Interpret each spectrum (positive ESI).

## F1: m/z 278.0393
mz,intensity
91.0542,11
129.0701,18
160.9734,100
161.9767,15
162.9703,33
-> Reads as inorganic or metal-containing ion. tR 229 s.

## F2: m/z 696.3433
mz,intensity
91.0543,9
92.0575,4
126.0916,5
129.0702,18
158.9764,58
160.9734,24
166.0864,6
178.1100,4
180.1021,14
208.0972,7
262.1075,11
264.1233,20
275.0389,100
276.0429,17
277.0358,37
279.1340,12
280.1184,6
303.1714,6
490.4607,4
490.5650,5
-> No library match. No formula scored well. Low-mass fragments fit 129.0702 C10H9+, 91.0543 C7H7+. tR 229 s.

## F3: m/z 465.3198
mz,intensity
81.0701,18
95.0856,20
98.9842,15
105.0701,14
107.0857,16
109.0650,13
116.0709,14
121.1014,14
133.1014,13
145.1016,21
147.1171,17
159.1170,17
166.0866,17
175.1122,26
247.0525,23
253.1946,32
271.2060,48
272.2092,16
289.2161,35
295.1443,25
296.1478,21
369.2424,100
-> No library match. No formula scored well. Low-mass fragments fit 166.0866 C9H12NO2+, 159.1170 C12H15+, 147.1171 C11H15+, 145.1016 C11H13+, 133.1014 C10H13+, 121.1014 C9H13+, 116.0709 C5H10NO2+, 109.0650 C7H9O+, 107.0857 C8H11+, 105.0701 C8H9+, 95.0856 C7H11+, 81.0701 C6H9+. tR 230 s.

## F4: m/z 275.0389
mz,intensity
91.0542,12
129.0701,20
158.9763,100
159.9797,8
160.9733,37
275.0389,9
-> Tentative composition C16H13Cl2+. tR 230 s.
Peak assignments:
m/z 91.0542 C7H7+ (loss of C9H6Cl2)
m/z 129.0701 C10H9+ (loss of C6H4Cl2)
m/z 158.9763 C7H5Cl2+ (loss of C9H8)
m/z 275.0389 C16H13Cl2+ precursor

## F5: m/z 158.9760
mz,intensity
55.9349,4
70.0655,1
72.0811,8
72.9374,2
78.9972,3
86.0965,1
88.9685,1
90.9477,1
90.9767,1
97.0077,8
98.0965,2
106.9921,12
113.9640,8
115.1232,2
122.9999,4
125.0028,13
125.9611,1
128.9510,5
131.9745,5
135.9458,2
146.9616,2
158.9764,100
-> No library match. No formula scored well. Precursor loses HCl to 122.9999. tR 232 s.

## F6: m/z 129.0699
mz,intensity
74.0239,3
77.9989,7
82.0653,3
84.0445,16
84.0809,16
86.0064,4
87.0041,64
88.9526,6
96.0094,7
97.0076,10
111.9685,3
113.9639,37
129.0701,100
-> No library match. No formula scored well. tR 232 s.

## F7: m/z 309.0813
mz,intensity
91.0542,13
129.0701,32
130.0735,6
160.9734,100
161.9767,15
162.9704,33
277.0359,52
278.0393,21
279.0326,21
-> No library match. No formula scored well. Low-mass fragments fit 129.0701 C10H9+, 91.0542 C7H7+. tR 233 s.

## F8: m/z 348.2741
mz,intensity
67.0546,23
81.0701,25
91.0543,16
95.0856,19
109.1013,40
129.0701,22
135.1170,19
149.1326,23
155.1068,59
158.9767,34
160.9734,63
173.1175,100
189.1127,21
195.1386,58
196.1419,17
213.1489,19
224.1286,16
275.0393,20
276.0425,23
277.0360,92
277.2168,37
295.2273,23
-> Ion C18H38NO5+, likely [M+NH4]+ of C18H34O5; structure open. Likely class: Fatty Acyls. tR 233 s.
Peak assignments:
m/z 67.0546 C5H7+
m/z 81.0701 C6H9+
m/z 91.0543 C7H7+
m/z 95.0856 C7H11+
m/z 109.1013 C8H13+
m/z 129.0701 C10H9+
m/z 135.1170 C10H15+
m/z 149.1326 C11H17+ (loss of C7H21NO5)
m/z 155.1068 C9H15O2+ (loss of C9H23NO3)
m/z 173.1175 C9H17O3+ (loss of C9H21NO2)
m/z 189.1127 C9H17O4+ (loss of C9H21NO)
m/z 277.2168 C18H29O2+ (loss of H9NO3)
m/z 295.2273 C18H31O3+ (loss of 2 H2O + NH3)

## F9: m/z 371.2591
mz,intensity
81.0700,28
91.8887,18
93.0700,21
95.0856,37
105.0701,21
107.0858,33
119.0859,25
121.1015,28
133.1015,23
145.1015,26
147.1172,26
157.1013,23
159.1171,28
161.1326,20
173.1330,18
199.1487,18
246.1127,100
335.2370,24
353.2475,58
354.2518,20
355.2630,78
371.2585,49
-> Composition C24H35O3+; not identified further. Likely class: Steroids and steroid derivatives. Possibly formed in the source. tR 237 s.
Peak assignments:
m/z 81.0700 C6H9+
m/z 93.0700 C7H9+
m/z 95.0856 C7H11+
m/z 105.0701 C8H9+
m/z 107.0858 C8H11+
m/z 119.0859 C9H11+
m/z 121.1015 C9H13+
m/z 133.1015 C10H13+
m/z 145.1015 C11H13+
m/z 147.1172 C11H15+
m/z 157.1013 C12H13+
m/z 159.1171 C12H15+
m/z 161.1326 C12H17+
m/z 173.1330 C13H17+ (loss of C11H18O3)
m/z 199.1487 C15H19+ (loss of C9H16O3)
m/z 335.2370 C24H31O+ (loss of 2 H2O)
m/z 353.2475 C24H33O2+ (loss of H2O)
m/z 371.2585 C24H35O3+ precursor

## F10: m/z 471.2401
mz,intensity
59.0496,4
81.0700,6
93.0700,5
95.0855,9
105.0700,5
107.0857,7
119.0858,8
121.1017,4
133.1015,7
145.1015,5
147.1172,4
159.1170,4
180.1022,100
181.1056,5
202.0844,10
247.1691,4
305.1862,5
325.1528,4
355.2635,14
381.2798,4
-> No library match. No formula scored well. Low-mass fragments fit 145.1015 C11H13+, 133.1015 C10H13+, 119.0858 C9H11+, 107.0857 C8H11+, 105.0700 C8H9+, 95.0855 C7H11+, 81.0700 C6H9+. tR 238 s.

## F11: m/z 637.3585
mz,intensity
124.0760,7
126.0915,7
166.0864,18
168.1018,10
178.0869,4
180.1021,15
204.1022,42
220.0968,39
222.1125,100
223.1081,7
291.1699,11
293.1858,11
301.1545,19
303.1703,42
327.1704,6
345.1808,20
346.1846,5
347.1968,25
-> Tentative composition C33H50N4NaO7+. This ion alone may not settle the call. tR 240 s.
Peak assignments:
m/z 124.0760 C7H10NO+
m/z 126.0915 C7H12NO+
m/z 166.0864 C9H12NO2+
m/z 168.1018 C9H14NO2+
m/z 178.0869 C10H12NO2+
m/z 180.1021 C10H14NO2+
m/z 204.1022 C12H14NO2+
m/z 220.0968 C12H14NO3+
m/z 222.1125 C12H16NO3+
m/z 223.1081 C11H15N2O3+
m/z 291.1699 C16H23N2O3+
m/z 293.1858 C16H25N2O3+
m/z 301.1545 C17H21N2O3+
m/z 303.1703 C17H23N2O3+
m/z 327.1704 C19H23N2O3+
m/z 345.1808 C19H25N2O4+
m/z 347.1968 C19H27N2O4+

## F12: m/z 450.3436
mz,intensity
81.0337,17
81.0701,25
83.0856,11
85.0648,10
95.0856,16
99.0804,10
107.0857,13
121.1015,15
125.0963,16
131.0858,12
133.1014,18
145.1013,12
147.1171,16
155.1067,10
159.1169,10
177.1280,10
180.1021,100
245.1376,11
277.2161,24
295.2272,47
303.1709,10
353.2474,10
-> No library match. No formula scored well. Low-mass fragments fit 159.1169 C12H15+, 155.1067 C9H15O2+, 147.1171 C11H15+, 145.1013 C11H13+, 133.1014 C10H13+, 131.0858 C10H11+, 125.0963 C8H13O+, 121.1015 C9H13+, 107.0857 C8H11+, 99.0804 C6H11O+, 95.0856 C7H11+, 85.0648 C5H9O+, 83.0856 C6H11+, 81.0701 C6H9+, 81.0337 C5H5O+. tR 240 s.

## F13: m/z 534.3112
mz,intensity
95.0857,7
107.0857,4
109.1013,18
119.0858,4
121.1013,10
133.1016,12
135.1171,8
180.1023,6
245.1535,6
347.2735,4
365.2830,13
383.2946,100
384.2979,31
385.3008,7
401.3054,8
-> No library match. No formula scored well. Low-mass fragments fit 135.1171 C10H15+, 133.1016 C10H13+, 121.1013 C9H13+, 109.1013 C8H13+, 95.0857 C7H11+. tR 243 s.

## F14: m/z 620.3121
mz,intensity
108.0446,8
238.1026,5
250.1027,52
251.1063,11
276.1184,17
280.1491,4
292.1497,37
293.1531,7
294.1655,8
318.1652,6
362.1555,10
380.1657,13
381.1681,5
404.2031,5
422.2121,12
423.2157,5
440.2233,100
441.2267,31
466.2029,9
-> Tentatively CCOc1ccc(NC(=O)c2c(-c3ccccc3)c(-c3ccc(F)cc3)n(CCC(O)CC(O)CC(=O)O)c2C(C)C)cc1 or a related isomer (C35H39FN2O6, [M+NH4]+). Likely class: Pyrroles. tR 249 s.
Peak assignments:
m/z 108.0446 C6H6NO+
m/z 238.1026 C16H13FN+
m/z 250.1027 C17H13FN+
m/z 276.1184 C19H15FN+
m/z 280.1491 C19H19FN+
m/z 292.1497 C20H19FN+
m/z 318.1652 C22H21FN+
m/z 362.1555 C23H21FNO2+
m/z 404.2031 C26H27FNO2+
m/z 466.2029 C27H29FNO5+ (loss of C8H14N2O)
Structure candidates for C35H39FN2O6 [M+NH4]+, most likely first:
CC(C)c1c(C(=O)Nc2ccc(CCO)cc2)c(-c2ccccc2)c(-c2ccc(F)cc2)n1CCC(O)CC(O)CC(=O)O, p=29%
CCOc1ccc(NC(=O)c2c(-c3ccccc3)c(-c3ccc(F)cc3)n(CCC(O)CC(O)CC(=O)O)c2C(C)C)cc1, p=22%
CC(C)c1c(C(=O)Nc2ccc(C(C)O)cc2)c(-c2ccccc2)c(-c2ccc(F)cc2)n1CCC(O)CC(O)CC(=O)O, p=10%
none of these, p=39%

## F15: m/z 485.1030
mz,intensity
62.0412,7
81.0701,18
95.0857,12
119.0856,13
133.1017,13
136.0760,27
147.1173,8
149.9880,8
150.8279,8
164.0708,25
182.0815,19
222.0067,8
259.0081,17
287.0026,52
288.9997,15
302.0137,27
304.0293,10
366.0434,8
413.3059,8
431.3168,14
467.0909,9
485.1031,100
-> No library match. No formula scored well. Low-mass fragments fit 147.1173 C11H15+, 136.0760 C8H10NO+, 133.1017 C10H13+, 119.0856 C9H11+, 95.0857 C7H11+, 81.0701 C6H9+. Often a marker: 136.0760 (tyrosine immonium); isomers are possible. tR 250 s.

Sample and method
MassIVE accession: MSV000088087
